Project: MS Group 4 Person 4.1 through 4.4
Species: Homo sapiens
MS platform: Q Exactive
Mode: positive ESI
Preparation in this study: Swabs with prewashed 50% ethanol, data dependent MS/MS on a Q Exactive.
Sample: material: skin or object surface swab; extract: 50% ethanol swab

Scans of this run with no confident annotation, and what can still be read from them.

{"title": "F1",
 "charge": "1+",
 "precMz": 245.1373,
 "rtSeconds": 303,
 "peakList": {"79.0547": [0.091, "C6H7+"], "81.0705": [0.142, "C6H9+"], "83.0861": [0.236, "C6H11+"], "93.0704": [0.104, "C7H9+"], "95.0860": [0.087, "C7H11+"], "97.1016": [0.807, "C7H13+"], "98.1049": 0.061, "107.0859": [0.243, "C8H11+"], "109.1016": [0.110, "C8H13+"], "121.1012": [0.069, "C9H13+"], "124.0871": 1.000, "125.0963": [0.967, "C8H13O+"], "126.0996": 0.099, "133.1013": [0.081, "C10H13+"], "135.0803": [0.106, "C9H11O+"], "153.0906": [0.063, "C9H13O2+ (C3H8O3 lost)"], "161.1324": 0.061, "171.1017": [0.175, "C9H15O3+ (C3H6O2 lost)"], "189.1121": [0.887, "C9H17O4+ (C3H4O lost)"], "190.1150": 0.109, "227.1271": [0.072, "C12H19O4+ (H2O lost)"], "245.1377": [0.853, "precursor"]}}
Result: The ion is C12H21O5+. (p = 0.99)

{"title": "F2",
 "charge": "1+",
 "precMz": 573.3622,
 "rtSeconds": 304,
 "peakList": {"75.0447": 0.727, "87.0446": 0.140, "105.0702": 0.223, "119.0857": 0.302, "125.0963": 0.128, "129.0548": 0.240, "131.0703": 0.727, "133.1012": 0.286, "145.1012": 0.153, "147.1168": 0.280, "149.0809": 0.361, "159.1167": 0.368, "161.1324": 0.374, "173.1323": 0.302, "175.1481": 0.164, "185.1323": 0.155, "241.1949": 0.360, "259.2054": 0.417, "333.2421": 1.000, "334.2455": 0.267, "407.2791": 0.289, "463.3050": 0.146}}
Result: Tentative formulas, best first: C30H53O10+ 0.70. The first would be C30H52O10 as [M+H]+. Assuming C30H53O10+: fragments: 463.3050 C27H43O6+, 407.2791 C24H39O5+, 333.2421 C21H33O3+, 259.2054 C18H27O+, 241.1949 C18H25+, 185.1323 C14H17+, 175.1481 C13H19+, 173.1323 C13H17+, 161.1324 C12H17+, 159.1167 C12H15+, 149.0809 C6H13O4+, 147.1168 C11H15+, 145.1012 C11H13+, 133.1012 C10H13+, 131.0703 C6H11O3+, 129.0548 C6H9O3+, 125.0963 C8H13O+, 119.0857 C9H11+, 105.0702 C8H9+, 87.0446 C4H7O2+, 75.0447 C3H7O2+.

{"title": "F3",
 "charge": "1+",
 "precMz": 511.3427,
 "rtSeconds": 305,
 "peakList": {"81.0705": [0.070, "C6H9+"], "83.0861": [0.034, "C6H11+"], "93.0704": [0.067, "C7H9+"], "95.0507": 0.041, "95.0860": [0.081, "C7H11+"], "97.1027": 0.035, "99.0446": [0.071, "C5H7O2+"], "107.0859": [0.092, "C8H11+"], "109.0651": [0.043, "C7H9O+"], "109.1015": [0.114, "C8H13+"], "119.0858": [0.051, "C9H11+"], "121.1014": [0.059, "C9H13+"], "123.0808": [0.074, "C8H11O+"], "125.0963": [0.096, "C8H13O+"], "127.1119": [0.066, "C8H15O+"], "133.1012": [0.053, "C10H13+"], "147.1171": [0.037, "C11H15+"], "151.1119": [0.048, "C10H15O+"], "155.1087": 0.034, "163.1118": [0.034, "C11H15O+"], "467.2610": 0.181, "511.3398": [1.000, "precursor"]}}
Result: Ion formula probably C30H48NaO5+. (p = 0.62)

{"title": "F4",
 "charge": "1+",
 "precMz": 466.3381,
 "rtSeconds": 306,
 "peakList": {"75.0447": [0.620, "C3H7O2+"], "81.0705": [0.208, "C6H9+"], "87.0455": 0.169, "93.0704": [0.164, "C7H9+"], "95.0871": 0.348, "97.1027": 0.133, "107.0860": [0.187, "C8H11+"], "109.1015": [0.322, "C8H13+"], "111.0808": [0.138, "C7H11O+"], "121.1014": [0.305, "C9H13+"], "125.0962": [0.133, "C8H13O+"], "129.0547": [0.226, "C6H9O3+"], "131.0704": [0.582, "C6H11O3+"], "135.1169": [0.208, "C10H15+"], "149.0809": [0.435, "C6H13O4+"], "191.1795": [0.208, "C14H23+"], "209.1899": [0.130, "C14H25O+"], "283.2266": 1.000, "284.2300": 0.203, "413.2899": [0.515, "C23H41O6+ (2 H2O + NH3 lost)"], "414.2930": 0.163, "431.2998": [0.396, "C23H43O7+ (H2O + NH3 lost)"]}}
Result: Ion formula probably C23H48NO8+. This ion alone may not settle the call. (p = 0.52)

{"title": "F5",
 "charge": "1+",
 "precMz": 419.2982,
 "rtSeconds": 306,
 "peakList": {"75.0447": [1.000, "C3H7O2+"], "81.0705": [0.404, "C6H9+"], "83.0870": 0.139, "85.1026": 0.117, "87.0446": [0.218, "C4H7O2+"], "93.0705": [0.154, "C7H9+"], "95.0860": [0.482, "C7H11+"], "97.1017": [0.188, "C7H13+"], "101.0602": [0.178, "C5H9O2+"], "107.0859": [0.123, "C8H11+"], "109.1028": 0.380, "121.1015": [0.129, "C9H13+"], "123.1186": 0.183, "125.0979": 0.153, "129.0564": 0.276, "131.0704": [0.681, "C6H11O3+"], "149.0604": [0.123, "C9H9O2+"], "149.0829": 0.332, "271.2269": [0.660, "C16H31O3+"], "272.2305": 0.134, "379.2586": 0.122, "401.2921": [0.131, "C22H41O6+ (H2O lost)"]}}
Result: C22H43O7+; most likely C22H42O7 as [M+H]+. No structure assigned. (p = 0.76)

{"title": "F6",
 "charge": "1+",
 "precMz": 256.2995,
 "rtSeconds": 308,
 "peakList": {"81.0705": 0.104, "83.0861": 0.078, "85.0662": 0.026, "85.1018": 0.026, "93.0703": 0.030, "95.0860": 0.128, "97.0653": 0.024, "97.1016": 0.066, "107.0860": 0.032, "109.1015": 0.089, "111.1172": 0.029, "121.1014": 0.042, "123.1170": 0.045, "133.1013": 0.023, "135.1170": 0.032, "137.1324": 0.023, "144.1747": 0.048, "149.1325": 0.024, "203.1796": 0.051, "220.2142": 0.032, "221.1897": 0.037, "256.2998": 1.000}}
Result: Ion formula probably C17H38N+. A better scan would help confirm this.

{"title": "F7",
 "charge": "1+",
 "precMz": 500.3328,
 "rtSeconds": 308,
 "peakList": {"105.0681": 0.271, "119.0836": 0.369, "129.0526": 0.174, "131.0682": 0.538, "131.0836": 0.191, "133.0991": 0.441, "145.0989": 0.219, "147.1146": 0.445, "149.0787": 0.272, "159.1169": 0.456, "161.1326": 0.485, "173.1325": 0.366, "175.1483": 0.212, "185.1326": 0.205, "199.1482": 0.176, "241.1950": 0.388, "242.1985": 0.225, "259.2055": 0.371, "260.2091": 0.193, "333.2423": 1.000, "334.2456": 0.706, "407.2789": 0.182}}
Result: Ion formula probably C27H47O8+. The selected precursor is its M+1 isotope peak.

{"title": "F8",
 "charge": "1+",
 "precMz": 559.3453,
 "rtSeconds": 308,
 "peakList": {"81.0705": [0.043, "C6H9+"], "83.0497": [0.022, "C5H7O+"], "83.0861": [0.025, "C6H11+"], "89.0603": [0.021, "C4H9O2+"], "93.0704": [0.028, "C7H9+"], "95.0861": [0.052, "C7H11+"], "97.1017": [0.029, "C7H13+"], "99.0445": [0.027, "C5H7O2+"], "107.0859": [0.046, "C8H11+"], "109.0652": [0.023, "C7H9O+"], "109.1015": [0.032, "C8H13+"], "111.0808": [0.023, "C7H11O+"], "119.0856": [0.023, "C9H11+"], "121.1013": [0.033, "C9H13+"], "123.0807": [0.027, "C8H11O+"], "125.0962": [0.059, "C8H13O+"], "133.1016": [0.020, "C10H13+"], "149.0965": [0.023, "C10H13O+"], "189.1145": 0.027, "227.1271": [0.037, "C12H19O4+"], "245.1378": [0.030, "C12H21O5+"], "559.3454": [1.000, "precursor"]}}
Result: Ion formula probably C29H51O10+. This spectrum alone may not be enough to confirm it. (p = 0.54)
